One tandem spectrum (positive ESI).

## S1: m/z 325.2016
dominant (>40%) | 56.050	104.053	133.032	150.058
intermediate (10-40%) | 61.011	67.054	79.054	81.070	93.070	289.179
Composition C18H29O5+; not identified further. A better scan would help confirm this. Much of the strong signal is not assigned to this ion. Observed at 4.5 min.

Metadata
Source: Mus musculus
Instrument: Q Exactive
Title: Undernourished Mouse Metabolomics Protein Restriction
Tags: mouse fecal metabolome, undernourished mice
